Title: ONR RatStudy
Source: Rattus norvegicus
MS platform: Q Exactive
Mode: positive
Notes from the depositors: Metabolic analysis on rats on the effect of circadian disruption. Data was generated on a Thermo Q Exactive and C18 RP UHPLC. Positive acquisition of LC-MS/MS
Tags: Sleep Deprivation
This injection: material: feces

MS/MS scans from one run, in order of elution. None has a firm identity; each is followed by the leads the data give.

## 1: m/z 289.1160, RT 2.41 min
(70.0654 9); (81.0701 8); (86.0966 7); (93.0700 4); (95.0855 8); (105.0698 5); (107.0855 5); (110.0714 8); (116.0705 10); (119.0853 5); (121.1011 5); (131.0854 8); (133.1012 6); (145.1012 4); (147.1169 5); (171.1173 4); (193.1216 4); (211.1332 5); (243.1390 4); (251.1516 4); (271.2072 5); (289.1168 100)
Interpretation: Likely formula C13H18N2O4 ([M+Na]+, ion C13H18N2NaO4+). Another ion of the same compound would help confirm this. Confidence 0.71.
Peak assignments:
- 70.0654 C4H8N+
- 81.0701 C6H9+
- 86.0966 C5H12N+
- 93.0700 C7H9+
- 95.0855 C7H11+
- 105.0698 C8H9+
- 107.0855 C8H11+
- 116.0705 C5H10NO2+
- 119.0853 C9H11+
- 121.1011 C9H13+
- 131.0854 C10H11+
- 133.1012 C10H13+
- 145.1012 C11H13+
- 147.1169 C11H15+
- 289.1168 precursor

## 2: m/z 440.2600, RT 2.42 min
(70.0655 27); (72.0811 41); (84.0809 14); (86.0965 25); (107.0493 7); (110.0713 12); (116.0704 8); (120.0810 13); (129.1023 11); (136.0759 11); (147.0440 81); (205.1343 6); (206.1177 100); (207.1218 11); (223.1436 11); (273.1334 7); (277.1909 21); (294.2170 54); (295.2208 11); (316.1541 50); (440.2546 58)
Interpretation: Fragments with one fitting formula: 120.0810 C8H10N+, 116.0704 C5H10NO2+, 86.0965 C5H12N+, 84.0809 C5H10N+, 72.0811 C4H10N+, 70.0655 C4H8N+. Commonly read as 86.0965 (leucine or isoleucine immonium), 70.0655 (proline immonium), though other structures fit. No formula scored well. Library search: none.

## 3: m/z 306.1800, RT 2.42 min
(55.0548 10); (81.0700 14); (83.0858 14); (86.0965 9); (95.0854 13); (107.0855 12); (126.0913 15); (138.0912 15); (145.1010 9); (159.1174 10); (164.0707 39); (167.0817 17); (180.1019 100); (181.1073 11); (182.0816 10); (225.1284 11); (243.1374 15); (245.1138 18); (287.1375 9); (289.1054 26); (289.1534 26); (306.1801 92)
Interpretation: Composition C16H24N3O3+; not identified further. This scan alone may not settle the call. Confidence 0.95.
Peak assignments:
- 55.0548 C4H7+
- 81.0700 C6H9+
- 83.0858 C6H11+
- 86.0965 C5H12N+
- 95.0854 C7H11+
- 107.0855 C8H11+
- 126.0913 C7H12NO+
- 138.0912 C8H12NO+
- 145.1010 C11H13+
- 159.1174 C12H15+
- 164.0707 C9H10NO2+
- 167.0817 C8H11N2O2+
- 180.1019 C10H14NO2+
- 182.0816 C9H12NO3+
- 289.1534 C16H21N2O3+ (NH3 lost)
- 306.1801 precursor

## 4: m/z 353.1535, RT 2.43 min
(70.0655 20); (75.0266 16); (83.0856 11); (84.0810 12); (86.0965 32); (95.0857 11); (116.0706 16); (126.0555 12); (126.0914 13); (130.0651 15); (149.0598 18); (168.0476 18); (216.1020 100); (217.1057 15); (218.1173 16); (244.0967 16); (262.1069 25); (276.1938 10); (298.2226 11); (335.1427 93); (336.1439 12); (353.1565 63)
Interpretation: Losses from the precursor: H2O to 335.1427. Fragments with one fitting formula: 130.0651 C9H8N+, 116.0706 C5H10NO2+, 95.0857 C7H11+, 86.0965 C5H12N+, 84.0810 C5H10N+, 83.0856 C6H11+, 70.0655 C4H8N+. Commonly read as 130.0651 (indole methylene), 86.0965 (leucine or isoleucine immonium), 70.0655 (proline immonium), though other structures fit. Formula candidates: C17H25N2O4S+, score 0.45. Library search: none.

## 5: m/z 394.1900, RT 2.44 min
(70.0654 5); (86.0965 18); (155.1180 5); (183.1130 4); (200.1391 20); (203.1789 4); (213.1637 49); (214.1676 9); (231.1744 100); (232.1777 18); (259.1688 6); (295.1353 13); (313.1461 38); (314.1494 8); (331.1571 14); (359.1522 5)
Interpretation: Fragments with one fitting formula: 86.0965 C5H12N+. Commonly read as 86.0965 (leucine or isoleucine immonium), though other structures fit. No formula scored well. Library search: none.

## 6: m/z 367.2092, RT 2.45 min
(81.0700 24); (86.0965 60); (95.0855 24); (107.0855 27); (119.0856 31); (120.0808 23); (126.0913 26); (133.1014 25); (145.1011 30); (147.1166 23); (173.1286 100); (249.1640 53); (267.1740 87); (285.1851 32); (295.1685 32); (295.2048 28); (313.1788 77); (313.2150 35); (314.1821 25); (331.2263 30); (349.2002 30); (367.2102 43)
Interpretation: Losses from the precursor: H2O to 349.2002, 3 H2O to 313.1788. Fragments with one fitting formula: 147.1166 C11H15+, 145.1011 C11H13+, 133.1014 C10H13+, 120.0808 C8H10N+, 119.0856 C9H11+, 107.0855 C8H11+, 95.0855 C7H11+, 86.0965 C5H12N+, 81.0700 C6H9+. Commonly read as 120.0808 (phenylalanine immonium), 86.0965 (leucine or isoleucine immonium), though other structures fit. No formula scored well. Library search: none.

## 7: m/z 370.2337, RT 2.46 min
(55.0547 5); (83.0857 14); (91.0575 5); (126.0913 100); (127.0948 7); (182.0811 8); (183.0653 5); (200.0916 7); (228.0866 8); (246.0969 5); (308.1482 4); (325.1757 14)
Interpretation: Losses from the precursor: C2H7N to 325.1757. Fragments with one fitting formula: 83.0857 C6H11+. Formula candidates: C18H32N3O5+, score 0.21. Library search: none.

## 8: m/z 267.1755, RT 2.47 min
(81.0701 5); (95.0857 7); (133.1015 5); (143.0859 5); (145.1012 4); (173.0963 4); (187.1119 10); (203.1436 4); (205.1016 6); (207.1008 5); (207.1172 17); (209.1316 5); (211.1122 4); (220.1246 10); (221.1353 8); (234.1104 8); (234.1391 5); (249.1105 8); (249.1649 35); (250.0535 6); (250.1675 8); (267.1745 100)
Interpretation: Losses from the precursor: H2O to 249.1649, C2H6O to 221.1353, C4H8 to 211.1122. Fragments with one fitting formula: 145.1012 C11H13+, 143.0859 C11H11+, 133.1015 C10H13+, 95.0857 C7H11+, 81.0701 C6H9+. No formula scored well. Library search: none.

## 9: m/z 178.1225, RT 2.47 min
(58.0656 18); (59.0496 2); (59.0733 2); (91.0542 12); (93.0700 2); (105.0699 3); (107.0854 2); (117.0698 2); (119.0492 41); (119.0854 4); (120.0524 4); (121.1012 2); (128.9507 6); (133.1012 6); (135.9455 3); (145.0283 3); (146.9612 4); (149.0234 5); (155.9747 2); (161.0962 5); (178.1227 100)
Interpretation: Tentatively trimethyl(phenacyl)azanium, C[N+](C)(C)CC(=O)c1ccccc1 (C11H16NO, [M]+). Confidence 0.60.
Peak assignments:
- 58.0656 C3H8N+
- 59.0496 C3H7O+
- 91.0542 C7H7+ (C4H9NO lost)
- 93.0700 C7H9+ (C4H7NO lost)
- 105.0699 C8H9+ (C3H7NO lost)
- 107.0854 C8H11+ (C3H5NO lost)
- 117.0698 C9H9+ (C2H7NO lost)
- 119.0492 C8H7O+ (C3H9N lost)
- 119.0854 C9H11+ (C2H5NO lost)
- 121.1012 C9H13+ (C2H3NO lost)
- 133.1012 C10H13+ (CH3NO lost)
- 161.0962 C11H13O+ (NH3 lost)
- 178.1227 precursor
Ranked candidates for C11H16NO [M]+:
- trimethyl(phenacyl)azanium, C[N+](C)(C)CC(=O)c1ccccc1, p=0.60
- not listed, p=0.40

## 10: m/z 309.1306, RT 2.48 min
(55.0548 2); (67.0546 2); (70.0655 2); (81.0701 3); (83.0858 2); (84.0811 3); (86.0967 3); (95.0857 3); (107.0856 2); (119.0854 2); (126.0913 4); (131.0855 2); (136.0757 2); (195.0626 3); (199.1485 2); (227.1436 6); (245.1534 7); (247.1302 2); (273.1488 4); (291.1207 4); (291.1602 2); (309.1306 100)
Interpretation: Losses from the precursor: H2O to 291.1207. Fragments with one fitting formula: 131.0855 C10H11+, 119.0854 C9H11+, 107.0856 C8H11+, 95.0857 C7H11+, 86.0967 C5H12N+, 84.0811 C5H10N+, 83.0858 C6H11+, 81.0701 C6H9+, 70.0655 C4H8N+, 67.0546 C5H7+, 55.0548 C4H7+. Commonly read as 86.0967 (leucine or isoleucine immonium), 84.0811 (lysine or pipecolate immonium), 70.0655 (proline immonium), though other structures fit. No formula scored well. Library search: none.

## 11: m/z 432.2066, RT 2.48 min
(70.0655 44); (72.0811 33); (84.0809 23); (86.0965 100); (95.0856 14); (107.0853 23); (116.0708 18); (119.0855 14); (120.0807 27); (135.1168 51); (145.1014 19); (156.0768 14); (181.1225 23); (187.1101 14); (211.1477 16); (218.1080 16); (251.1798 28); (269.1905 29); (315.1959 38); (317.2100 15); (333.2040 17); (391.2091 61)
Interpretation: Fragments with one fitting formula: 145.1014 C11H13+, 135.1168 C10H15+, 120.0807 C8H10N+, 119.0855 C9H11+, 116.0708 C5H10NO2+, 107.0853 C8H11+, 95.0856 C7H11+, 86.0965 C5H12N+, 84.0809 C5H10N+, 72.0811 C4H10N+, 70.0655 C4H8N+. Commonly read as 120.0807 (phenylalanine immonium), 86.0965 (leucine or isoleucine immonium), 84.0809 (lysine or pipecolate immonium), though other structures fit. No formula scored well. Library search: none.

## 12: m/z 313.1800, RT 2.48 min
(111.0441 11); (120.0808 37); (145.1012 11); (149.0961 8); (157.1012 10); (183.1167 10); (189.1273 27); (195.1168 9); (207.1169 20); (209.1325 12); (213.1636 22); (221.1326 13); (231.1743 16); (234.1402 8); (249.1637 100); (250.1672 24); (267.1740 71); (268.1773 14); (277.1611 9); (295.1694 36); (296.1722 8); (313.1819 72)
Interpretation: Losses from the precursor: H2O to 295.1694, CH2O2 to 267.1740, CH2O2 + H2O to 249.1637. Fragments with one fitting formula: 157.1012 C12H13+, 145.1012 C11H13+, 120.0808 C8H10N+. Commonly read as 120.0808 (phenylalanine immonium), though other structures fit. No formula scored well. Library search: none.

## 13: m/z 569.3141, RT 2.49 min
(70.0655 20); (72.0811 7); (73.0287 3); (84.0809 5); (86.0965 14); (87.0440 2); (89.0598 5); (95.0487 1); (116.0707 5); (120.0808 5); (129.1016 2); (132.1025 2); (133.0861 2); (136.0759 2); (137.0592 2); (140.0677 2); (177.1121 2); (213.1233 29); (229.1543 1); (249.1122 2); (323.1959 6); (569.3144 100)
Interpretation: Fragments with one fitting formula: 120.0808 C8H10N+, 116.0707 C5H10NO2+, 89.0598 C4H9O2+, 87.0440 C4H7O2+, 86.0965 C5H12N+, 84.0809 C5H10N+, 73.0287 C3H5O2+, 72.0811 C4H10N+, 70.0655 C4H8N+. Commonly read as 120.0808 (phenylalanine immonium), 89.0598 (polyethylene glycol unit), 86.0965 (leucine or isoleucine immonium), though other structures fit. No formula scored well. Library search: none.

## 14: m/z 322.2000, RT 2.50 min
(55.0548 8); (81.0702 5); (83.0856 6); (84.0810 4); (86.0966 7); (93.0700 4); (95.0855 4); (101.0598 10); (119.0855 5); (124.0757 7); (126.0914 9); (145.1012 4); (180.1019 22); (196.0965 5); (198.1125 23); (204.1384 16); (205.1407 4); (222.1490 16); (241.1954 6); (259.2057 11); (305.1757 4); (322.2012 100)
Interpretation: Tentative composition C18H28NO4+. Confidence 0.79.
Peak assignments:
- 55.0548 C4H7+
- 81.0702 C6H9+
- 83.0856 C6H11+
- 84.0810 C5H10N+
- 86.0966 C5H12N+
- 93.0700 C7H9+
- 95.0855 C7H11+
- 101.0598 C5H9O2+
- 119.0855 C9H11+
- 124.0757 C7H10NO+
- 126.0914 C7H12NO+
- 145.1012 C11H13+
- 180.1019 C10H14NO2+
- 196.0965 C10H14NO3+
- 198.1125 C10H16NO3+
- 204.1384 C13H18NO+
- 222.1490 C13H20NO2+
- 305.1757 C18H25O4+ (NH3 lost)
- 322.2012 precursor

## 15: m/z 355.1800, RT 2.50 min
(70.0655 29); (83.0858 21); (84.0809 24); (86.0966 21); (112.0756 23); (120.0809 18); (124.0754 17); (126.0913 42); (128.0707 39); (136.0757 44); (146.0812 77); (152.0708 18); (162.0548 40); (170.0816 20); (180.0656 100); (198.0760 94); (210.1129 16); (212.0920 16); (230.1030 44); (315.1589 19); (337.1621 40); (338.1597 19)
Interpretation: Fragments with one fitting formula: 146.0812 C6H12NO3+, 120.0809 C8H10N+, 86.0966 C5H12N+, 84.0809 C5H10N+, 83.0858 C6H11+, 70.0655 C4H8N+. Commonly read as 120.0809 (phenylalanine immonium), 86.0966 (leucine or isoleucine immonium), 84.0809 (lysine or pipecolate immonium), though other structures fit. No formula scored well. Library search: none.

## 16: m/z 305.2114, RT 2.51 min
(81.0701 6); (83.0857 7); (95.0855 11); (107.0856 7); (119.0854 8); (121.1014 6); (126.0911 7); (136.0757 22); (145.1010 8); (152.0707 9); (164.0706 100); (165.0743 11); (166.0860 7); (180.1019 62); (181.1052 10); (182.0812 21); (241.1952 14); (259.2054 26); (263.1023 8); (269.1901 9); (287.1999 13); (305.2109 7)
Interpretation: Composition C19H29O3+; not identified further. Another ion of the same compound would help confirm this. Much of the strong signal is not assigned to this ion.

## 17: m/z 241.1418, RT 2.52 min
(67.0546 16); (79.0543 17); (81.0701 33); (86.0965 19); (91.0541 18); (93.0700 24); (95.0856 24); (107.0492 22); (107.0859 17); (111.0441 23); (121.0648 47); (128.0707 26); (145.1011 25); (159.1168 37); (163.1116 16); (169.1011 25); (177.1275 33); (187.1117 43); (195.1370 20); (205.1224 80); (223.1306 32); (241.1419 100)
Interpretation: Losses from the precursor: H2O to 223.1306, CH2O2 to 195.1370, 3 H2O to 187.1117. Fragments with one fitting formula: 107.0859 C8H11+, 95.0856 C7H11+, 93.0700 C7H9+, 91.0541 C7H7+, 86.0965 C5H12N+, 81.0701 C6H9+, 79.0543 C6H7+, 67.0546 C5H7+. Commonly read as 91.0541 (benzyl or tropylium), 86.0965 (leucine or isoleucine immonium), though other structures fit. No formula scored well. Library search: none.

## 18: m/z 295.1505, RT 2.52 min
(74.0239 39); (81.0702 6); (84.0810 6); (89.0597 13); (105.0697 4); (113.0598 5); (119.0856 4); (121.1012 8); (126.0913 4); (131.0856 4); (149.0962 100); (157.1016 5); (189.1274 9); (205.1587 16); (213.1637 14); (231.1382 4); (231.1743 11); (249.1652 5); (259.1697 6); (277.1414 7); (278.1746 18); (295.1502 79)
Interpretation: Tentative composition C14H24NaO5+. This scan alone may not settle the call. Confidence 0.72.
Peak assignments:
- 81.0702 C6H9+
- 89.0597 C4H9O2+
- 105.0697 C8H9+
- 113.0598 C6H9O2+
- 119.0856 C9H11+
- 121.1012 C9H13+
- 131.0856 C10H11+
- 149.0962 C10H13O+
- 157.1016 C12H13+
- 189.1274 C13H17O+
- 277.1414 C14H22NaO4+ (H2O lost)
- 295.1502 precursor

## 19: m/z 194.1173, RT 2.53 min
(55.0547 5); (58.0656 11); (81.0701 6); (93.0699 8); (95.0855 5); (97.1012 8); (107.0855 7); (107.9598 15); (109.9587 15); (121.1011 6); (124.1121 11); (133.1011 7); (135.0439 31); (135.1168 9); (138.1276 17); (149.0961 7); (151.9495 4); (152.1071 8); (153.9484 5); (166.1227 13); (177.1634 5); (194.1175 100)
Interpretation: Likely formula C11H15NO2 ([M+H]+, ion C11H16NO2+). This scan alone may not settle the call. Confidence 0.77.
Peak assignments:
- 55.0547 C4H7+
- 58.0656 C3H8N+
- 81.0701 C6H9+
- 93.0699 C7H9+
- 95.0855 C7H11+ (C4H5NO2 lost)
- 97.1012 C7H13+ (C4H3NO2 lost)
- 107.0855 C8H11+ (C3H5NO2 lost)
- 121.1011 C9H13+ (C2H3NO2 lost)
- 124.1121 C8H14N+ (C3H2O2 lost)
- 133.1011 C10H13+ (CH3NO2 lost)
- 135.0439 C8H7O2+ (C3H9N lost)
- 135.1168 C10H15+ (CHNO2 lost)
- 138.1276 C9H16N+ (C2O2 lost)
- 149.0961 C10H13O+ (CH3NO lost)
- 152.1071 C9H14NO+ (C2H2O lost)
- 166.1227 C10H16NO+ (CO lost)
- 194.1175 precursor

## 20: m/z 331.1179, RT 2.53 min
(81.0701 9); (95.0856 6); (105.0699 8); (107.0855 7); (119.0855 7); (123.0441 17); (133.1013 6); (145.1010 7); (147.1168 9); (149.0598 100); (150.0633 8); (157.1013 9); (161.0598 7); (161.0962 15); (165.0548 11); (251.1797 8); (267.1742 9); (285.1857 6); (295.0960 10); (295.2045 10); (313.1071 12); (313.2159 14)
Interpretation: Likely formula C18H18O6 ([M+H]+, ion C18H19O6+). Confidence 0.79.
Peak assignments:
- 81.0701 C6H9+
- 95.0856 C7H11+
- 105.0699 C8H9+
- 107.0855 C8H11+
- 119.0855 C9H11+
- 123.0441 C7H7O2+
- 133.1013 C10H13+
- 145.1010 C11H13+
- 147.1168 C11H15+
- 149.0598 C9H9O2+
- 157.1013 C12H13+
- 161.0598 C10H9O2+
- 161.0962 C11H13O+
- 165.0548 C9H9O3+
- 295.0960 C18H15O4+ (2 H2O lost)
- 313.1071 C18H17O5+ (H2O lost)

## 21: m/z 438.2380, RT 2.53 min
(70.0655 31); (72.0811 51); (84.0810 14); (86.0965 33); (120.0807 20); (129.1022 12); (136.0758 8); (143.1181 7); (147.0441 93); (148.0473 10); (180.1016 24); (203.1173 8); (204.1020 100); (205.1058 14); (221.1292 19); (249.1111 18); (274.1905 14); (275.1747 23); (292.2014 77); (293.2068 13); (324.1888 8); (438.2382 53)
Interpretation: [M+H]+ of C25H31N3O4; a weak lead is Dicoumaroyl Spermidine, O=C(C=Cc1ccc(O)cc1)NCCCCNCCCNC(=O)C=Cc1ccc(O)cc1 or something close to it. Confidence 0.59.
Peak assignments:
- 70.0655 C4H8N+
- 72.0811 C4H10N+
- 84.0810 C5H10N+
- 86.0965 C5H12N+
- 120.0807 C8H10N+
- 129.1022 C6H13N2O+
- 136.0758 C8H10NO+
- 143.1181 C7H15N2O+
- 147.0441 C9H7O2+
- 180.1016 C10H14NO2+
- 203.1173 C12H15N2O+
- 204.1020 C12H14NO2+
- 221.1292 C12H17N2O2+
- 249.1111 C14H17O4+
- 274.1905 C16H24N3O+
- 275.1747 C16H23N2O2+
- 292.2014 C16H26N3O2+
- 438.2382 precursor
Ranked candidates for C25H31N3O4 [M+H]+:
- Dicoumaroyl Spermidine, O=C(C=Cc1ccc(O)cc1)NCCCCNCCCNC(=O)C=Cc1ccc(O)cc1, p=0.49
- O=C1CC(c2ccc(O)cc2)NCCCN(C(=O)C=Cc2ccc(O)cc2)CCCCN1, p=0.09
- O=C1CC(c2ccc(O)cc2)NCCCCN(C(=O)C=Cc2ccc(O)cc2)CCCN1 (in silico), p=0.03
- not listed, p=0.39

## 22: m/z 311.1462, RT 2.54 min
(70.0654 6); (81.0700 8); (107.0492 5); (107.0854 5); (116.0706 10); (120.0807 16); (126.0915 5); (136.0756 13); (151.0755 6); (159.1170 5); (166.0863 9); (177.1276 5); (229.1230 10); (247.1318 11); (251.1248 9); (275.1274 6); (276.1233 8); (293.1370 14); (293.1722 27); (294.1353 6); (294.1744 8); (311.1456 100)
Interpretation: Losses from the precursor: H2O to 293.1370, C2H4O2 to 251.1248, CH2O2 + H2O to 247.1318. Fragments with one fitting formula: 159.1170 C12H15+, 120.0807 C8H10N+, 116.0706 C5H10NO2+, 107.0854 C8H11+, 81.0700 C6H9+, 70.0654 C4H8N+. Commonly read as 120.0807 (phenylalanine immonium), 70.0654 (proline immonium), though other structures fit. No formula scored well. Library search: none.
